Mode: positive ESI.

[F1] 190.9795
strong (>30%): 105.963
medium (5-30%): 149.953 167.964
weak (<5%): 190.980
Reads as inorganic or metal-containing ion. This scan alone may not settle the call. (p = 0.78). RT 0.2 min.

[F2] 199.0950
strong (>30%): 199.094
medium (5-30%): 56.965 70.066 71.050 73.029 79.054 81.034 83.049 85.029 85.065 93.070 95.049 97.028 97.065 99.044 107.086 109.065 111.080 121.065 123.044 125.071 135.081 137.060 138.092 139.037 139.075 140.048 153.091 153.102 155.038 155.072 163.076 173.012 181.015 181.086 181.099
Precursor loses H2O to 181.086. Fragments with one fitting formula: 153.102 C8H13N2O+, 137.060 C8H9O2+, 135.081 C9H11O+, 125.071 C6H9N2O+, 121.065 C8H9O+, 111.080 C7H11O+, 109.065 C7H9O+, 107.086 C8H11+, 99.044 C5H7O2+, 97.065 C6H9O+, 97.028 C5H5O2+, 95.049 C6H7O+, 93.070 C7H9+, 85.065 C5H9O+, 85.029 C4H5O2+, 83.049 C5H7O+, 81.034 C5H5O+, 79.054 C6H7+, 73.029 C3H5O2+, 71.050 C4H7O+, 70.066 C4H8N+. RT 0.4 min.

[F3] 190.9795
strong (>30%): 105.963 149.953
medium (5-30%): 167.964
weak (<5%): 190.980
Reads as inorganic or metal-containing ion. (p = 0.80). RT 0.5 min.

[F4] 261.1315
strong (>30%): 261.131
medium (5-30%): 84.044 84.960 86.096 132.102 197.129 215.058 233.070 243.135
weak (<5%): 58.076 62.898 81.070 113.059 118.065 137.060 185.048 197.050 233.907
Fragments with one fitting formula: 132.102 C6H14NO2+, 118.065 C8H8N+, 86.096 C5H12N+, 84.044 C4H6NO+, 81.070 C6H9+. RT 0.5 min.

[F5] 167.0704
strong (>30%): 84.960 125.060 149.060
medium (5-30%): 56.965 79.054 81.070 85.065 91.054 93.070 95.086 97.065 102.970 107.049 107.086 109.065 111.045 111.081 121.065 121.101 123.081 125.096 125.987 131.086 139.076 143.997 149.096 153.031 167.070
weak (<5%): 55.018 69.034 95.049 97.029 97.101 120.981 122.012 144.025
C9H11O3+; most likely C9H10O3 as [M+H]+. No structure assigned. (p = 0.84). RT 0.9 min.
Peak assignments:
- 55.018: C3H3O+ (loss of C6H8O2)
- 79.054: C6H7+ (loss of C3H4O3)
- 81.070: C6H9+ (loss of C3H2O3)
- 85.065: C5H9O+ (loss of C4H2O2)
- 91.054: C7H7+ (loss of C2H4O3)
- 93.070: C7H9+ (loss of C2H2O3)
- 95.049: C6H7O+ (loss of C3H4O2)
- 95.086: C7H11+ (loss of C2O3)
- 97.029: C5H5O2+ (loss of C4H6O)
- 97.065: C6H9O+ (loss of C3H2O2)
- 107.049: C7H7O+ (loss of C2H4O2)
- 109.065: C7H9O+ (loss of C2H2O2)
- 111.045: C6H7O2+ (loss of C3H4O)
- 111.081: C7H11O+ (loss of C2O2)
- 121.065: C8H9O+ (loss of CH2O2)
- 123.081: C8H11O+ (loss of CO2)
- 125.060: C7H9O2+ (loss of C2H2O)
- 139.076: C8H11O2+ (loss of CO)
- 149.060: C9H9O2+ (loss of H2O)
- 167.070: precursor
Ranked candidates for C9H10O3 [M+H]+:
- 3-phenyllactic acid, O=C(O)C(O)Cc1ccccc1, p=0.06
- 3-[5-(hydroxymethyl)furan-2-yl]-2-methylprop-2-enal, CC(C=O)=Cc1ccc(CO)o1, p=0.04
- none of these, p=0.90

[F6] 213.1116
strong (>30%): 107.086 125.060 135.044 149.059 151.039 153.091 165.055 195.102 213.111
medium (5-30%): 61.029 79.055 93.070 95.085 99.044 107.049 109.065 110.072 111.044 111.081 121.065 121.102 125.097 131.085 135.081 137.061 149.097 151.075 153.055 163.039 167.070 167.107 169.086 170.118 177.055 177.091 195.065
Precursor loses H2O to 195.102, C2H6O to 167.070, C2H4O2 to 153.091, CH2O2 + H2O to 149.097. Fragments with one fitting formula: 169.086 C9H13O3+, 153.055 C8H9O3+, 149.097 C10H13O+, 135.081 C9H11O+, 125.060 C7H9O2+, 121.102 C9H13+, 121.065 C8H9O+, 111.081 C7H11O+, 111.044 C6H7O2+, 110.072 C5H8N3+, 109.065 C7H9O+, 107.086 C8H11+, 107.049 C7H7O+, 99.044 C5H7O2+, 95.085 C7H11+, 93.070 C7H9+, 79.055 C6H7+. RT 1.0 min.

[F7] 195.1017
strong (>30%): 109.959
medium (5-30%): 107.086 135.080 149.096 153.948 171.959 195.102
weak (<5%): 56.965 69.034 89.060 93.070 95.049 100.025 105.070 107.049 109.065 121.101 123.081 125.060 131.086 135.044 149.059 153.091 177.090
C11H15O3+; most likely C11H14O3 as [M+H]+. No structure assigned. Some main peaks are unassigned, so the spectrum may be mixed. RT 1.0 min.

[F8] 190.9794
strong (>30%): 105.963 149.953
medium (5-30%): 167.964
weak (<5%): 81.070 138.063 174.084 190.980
Reads as inorganic or metal-containing ion. (p = 0.80). RT 1.0 min.

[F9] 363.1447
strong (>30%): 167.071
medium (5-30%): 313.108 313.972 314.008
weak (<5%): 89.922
C19H23O7+; most likely C19H22O7 as [M+H]+. No structure assigned. This scan alone may not settle the call. (p = 0.87). RT 1.3 min.
Peak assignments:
- 167.071: C9H11O3+ (loss of C10H12O4)
- 313.108: C18H17O5+ (loss of CH6O2)

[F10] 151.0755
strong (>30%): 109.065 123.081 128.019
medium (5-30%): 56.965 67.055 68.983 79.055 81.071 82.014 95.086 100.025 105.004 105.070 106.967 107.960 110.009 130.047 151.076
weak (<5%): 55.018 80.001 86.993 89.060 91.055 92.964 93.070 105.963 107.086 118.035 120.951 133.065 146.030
Ion formula C9H11O2+; adduct and structure open. This scan alone may not settle the call. (p = 0.94). RT 1.4 min.
Peak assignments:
- 67.055: C5H7+ (loss of C4H4O2)
- 79.055: C6H7+ (loss of C3H4O2)
- 81.071: C6H9+ (loss of C3H2O2)
- 93.070: C7H9+ (loss of C2H2O2)
- 95.086: C7H11+ (loss of C2O2)
- 105.070: C8H9+ (loss of CH2O2)
- 107.086: C8H11+ (loss of CO2)
- 109.065: C7H9O+ (loss of C2H2O)
- 123.081: C8H11O+ (loss of CO)
- 133.065: C9H9O+ (loss of H2O)
- 151.076: precursor

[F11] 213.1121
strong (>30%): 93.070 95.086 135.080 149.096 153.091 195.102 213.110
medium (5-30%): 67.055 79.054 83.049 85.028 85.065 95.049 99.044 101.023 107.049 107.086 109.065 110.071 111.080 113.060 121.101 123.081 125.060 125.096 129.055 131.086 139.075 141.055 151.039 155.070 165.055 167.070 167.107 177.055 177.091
Ion formula C11H17O4+; adduct and structure open. This scan alone may not settle the call. (p = 0.98). RT 1.5 min.
Peak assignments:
- 67.055: C5H7+ (loss of C6H10O4)
- 79.054: C6H7+ (loss of C5H10O4)
- 83.049: C5H7O+ (loss of C6H10O3)
- 85.028: C4H5O2+ (loss of C7H12O2)
- 85.065: C5H9O+ (loss of C6H8O3)
- 93.070: C7H9+ (loss of C4H8O4)
- 95.049: C6H7O+ (loss of C5H10O3)
- 95.086: C7H11+ (loss of C4H6O4)
- 99.044: C5H7O2+ (loss of C6H10O2)
- 101.023: C4H5O3+ (loss of C7H12O)
- 107.049: C7H7O+ (loss of C4H10O3)
- 107.086: C8H11+ (loss of C3H6O4)
- 109.065: C7H9O+ (loss of C4H8O3)
- 111.080: C7H11O+ (loss of C4H6O3)
- 113.060: C6H9O2+ (loss of C5H8O2)
- 121.101: C9H13+ (loss of C2H4O4)
- 123.081: C8H11O+ (loss of C3H6O3)
- 125.060: C7H9O2+ (loss of C4H8O2)
- 125.096: C8H13O+ (loss of C3H4O3)
- 129.055: C6H9O3+ (loss of C5H8O)
- 131.086: C10H11+ (loss of CH6O4)
- 135.080: C9H11O+ (loss of C2H6O3)
- 139.075: C8H11O2+ (loss of C3H6O2)
- 141.055: C7H9O3+ (loss of C4H8O)
- 149.096: C10H13O+ (loss of CH2O2 + H2O)
- 151.039: C8H7O3+ (loss of C3H10O)
- 153.091: C9H13O2+ (loss of C2H4O2)
- 155.070: C8H11O3+ (loss of C3H6O)
- 165.055: C9H9O3+ (loss of C2H8O)
- 167.070: C9H11O3+ (loss of C2H6O)
- 167.107: C10H15O2+ (loss of CH2O2)
- 177.091: C11H13O2+ (loss of 2 H2O)
- 195.102: C11H15O3+ (loss of H2O)
- 213.110: precursor

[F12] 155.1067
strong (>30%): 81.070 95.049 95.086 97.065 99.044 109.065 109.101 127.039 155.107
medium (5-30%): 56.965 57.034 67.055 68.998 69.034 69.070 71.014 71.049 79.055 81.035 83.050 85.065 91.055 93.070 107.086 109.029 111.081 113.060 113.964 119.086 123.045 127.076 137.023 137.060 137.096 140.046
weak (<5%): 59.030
C9H15O2+; most likely C9H14O2 as [M+H]+. No structure assigned. (p = 0.83). RT 1.6 min.
Peak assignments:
- 57.034: C3H5O+ (loss of C6H10O)
- 67.055: C5H7+ (loss of C4H8O2)
- 68.998: C3HO2+ (loss of C6H14)
- 69.034: C4H5O+ (loss of C5H10O)
- 69.070: C5H9+ (loss of C4H6O2)
- 71.014: C3H3O2+ (loss of C6H12)
- 71.049: C4H7O+ (loss of C5H8O)
- 79.055: C6H7+ (loss of C3H8O2)
- 81.035: C5H5O+ (loss of C4H10O)
- 81.070: C6H9+ (loss of C3H6O2)
- 83.050: C5H7O+ (loss of C4H8O)
- 85.065: C5H9O+ (loss of C4H6O)
- 91.055: C7H7+ (loss of C2H8O2)
- 93.070: C7H9+ (loss of C2H6O2)
- 95.049: C6H7O+ (loss of C3H8O)
- 95.086: C7H11+ (loss of C2H4O2)
- 97.065: C6H9O+ (loss of C3H6O)
- 99.044: C5H7O2+ (loss of C4H8)
- 107.086: C8H11+ (loss of CH4O2)
- 109.065: C7H9O+ (loss of C2H6O)
- 109.101: C8H13+ (loss of CH2O2)
- 111.081: C7H11O+ (loss of C2H4O)
- 113.060: C6H9O2+ (loss of C3H6)
- 119.086: C9H11+ (loss of 2 H2O)
- 127.076: C7H11O2+ (loss of C2H4)
- 137.096: C9H13O+ (loss of H2O)
- 155.107: precursor

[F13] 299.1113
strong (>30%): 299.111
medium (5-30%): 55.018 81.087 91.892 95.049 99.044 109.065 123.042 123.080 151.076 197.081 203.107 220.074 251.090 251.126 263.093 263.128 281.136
Fragments with one fitting formula: 123.080 C8H11O+, 109.065 C7H9O+, 99.044 C5H7O2+, 95.049 C6H7O+. RT 1.9 min.

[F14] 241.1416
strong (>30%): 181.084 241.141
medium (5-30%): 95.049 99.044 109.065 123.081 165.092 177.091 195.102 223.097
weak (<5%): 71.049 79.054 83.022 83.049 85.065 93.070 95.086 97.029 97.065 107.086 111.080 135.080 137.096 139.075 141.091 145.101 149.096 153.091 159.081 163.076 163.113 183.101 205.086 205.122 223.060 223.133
Fragments with one fitting formula: 135.080 C9H11O+, 123.081 C8H11O+, 109.065 C7H9O+, 99.044 C5H7O2+, 95.049 C6H7O+. RT 1.9 min.

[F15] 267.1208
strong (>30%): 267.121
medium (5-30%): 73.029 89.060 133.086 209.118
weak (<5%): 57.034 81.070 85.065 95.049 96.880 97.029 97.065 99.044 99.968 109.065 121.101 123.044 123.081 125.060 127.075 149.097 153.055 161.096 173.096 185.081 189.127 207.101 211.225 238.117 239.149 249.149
Best ion formula, uncertain: C12H20NaO5+. This scan alone may not settle the call. (p = 0.67). RT 2.0 min.
Peak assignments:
- 57.034: C3H5O+
- 73.029: C3H5O2+ (loss of C9H15NaO3)
- 81.070: C6H9+ (loss of C6H11NaO5)
- 85.065: C5H9O+ (loss of C7H11NaO4)
- 89.060: C4H9O2+ (loss of C8H11NaO3)
- 95.049: C6H7O+ (loss of C6H13NaO4)
- 97.029: C5H5O2+ (loss of C7H15NaO3)
- 97.065: C6H9O+ (loss of C6H11NaO4)
- 99.044: C5H7O2+ (loss of C7H13NaO3)
- 109.065: C7H9O+ (loss of C5H11NaO4)
- 121.101: C9H13+ (loss of C3H7NaO5)
- 123.044: C7H7O2+ (loss of C5H13NaO3)
- 123.081: C8H11O+ (loss of C4H9NaO4)
- 125.060: C7H9O2+ (loss of C5H11NaO3)
- 127.075: C7H11O2+ (loss of C5H9NaO3)
- 133.086: C6H13O3+ (loss of C6H7NaO2)
- 149.097: C10H13O+ (loss of C2H7NaO4)
- 153.055: C8H9O3+ (loss of C4H11NaO2)
- 161.096: C11H13O+ (loss of CH7NaO4)
- 173.096: C12H13O+ (loss of H7NaO4)
- 185.081: C9H13O4+ (loss of C3H7NaO)
- 209.118: C12H17O3+ (loss of H3NaO2)
- 267.121: precursor

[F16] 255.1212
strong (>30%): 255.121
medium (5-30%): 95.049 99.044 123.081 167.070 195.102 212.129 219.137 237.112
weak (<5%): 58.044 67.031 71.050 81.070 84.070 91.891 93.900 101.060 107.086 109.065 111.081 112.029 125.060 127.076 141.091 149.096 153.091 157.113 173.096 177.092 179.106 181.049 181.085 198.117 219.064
Precursor loses H2O to 237.112. Fragments with one fitting formula: 153.091 C9H13O2+, 149.096 C10H13O+, 141.091 C8H13O2+, 127.076 C7H11O2+, 125.060 C7H9O2+, 123.081 C8H11O+, 111.081 C7H11O+, 109.065 C7H9O+, 107.086 C8H11+, 101.060 C5H9O2+, 99.044 C5H7O2+, 95.049 C6H7O+, 81.070 C6H9+, 71.050 C4H7O+. RT 2.0 min.

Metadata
Source: Homo sapiens
MS platform: Q Exactive
Material: skin swab
Project: Pharm vs Control Skin study
MassIVE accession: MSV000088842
